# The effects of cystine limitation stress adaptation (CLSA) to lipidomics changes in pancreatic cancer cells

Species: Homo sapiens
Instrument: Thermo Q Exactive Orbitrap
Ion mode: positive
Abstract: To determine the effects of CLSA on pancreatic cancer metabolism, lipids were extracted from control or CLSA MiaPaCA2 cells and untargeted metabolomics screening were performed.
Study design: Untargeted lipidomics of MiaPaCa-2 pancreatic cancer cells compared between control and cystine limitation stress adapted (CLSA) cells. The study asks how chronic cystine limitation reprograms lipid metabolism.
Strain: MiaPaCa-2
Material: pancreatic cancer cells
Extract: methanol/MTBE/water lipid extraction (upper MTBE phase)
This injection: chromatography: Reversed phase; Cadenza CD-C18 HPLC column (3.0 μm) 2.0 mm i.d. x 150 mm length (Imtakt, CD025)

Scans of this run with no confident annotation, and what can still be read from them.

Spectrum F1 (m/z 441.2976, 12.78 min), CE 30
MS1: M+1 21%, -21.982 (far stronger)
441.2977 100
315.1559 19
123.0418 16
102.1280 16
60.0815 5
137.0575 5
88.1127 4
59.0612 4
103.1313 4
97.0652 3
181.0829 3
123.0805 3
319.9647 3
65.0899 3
Composition C26H42NaO4+; not identified further. This ion alone may not settle the call.

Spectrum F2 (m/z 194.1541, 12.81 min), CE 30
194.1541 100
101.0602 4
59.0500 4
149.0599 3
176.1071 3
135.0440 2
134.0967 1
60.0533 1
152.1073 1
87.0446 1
Ion formula probably C12H20NO+.

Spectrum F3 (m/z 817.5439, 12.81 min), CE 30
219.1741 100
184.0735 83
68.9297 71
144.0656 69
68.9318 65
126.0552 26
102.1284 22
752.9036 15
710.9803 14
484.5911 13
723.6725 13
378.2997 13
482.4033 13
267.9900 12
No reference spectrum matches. Formula: undetermined. Fragments with one fitting formula: 144.0656 C6H10NO3+, 126.0552 C6H8NO2+, 102.1284 C6H16N+.
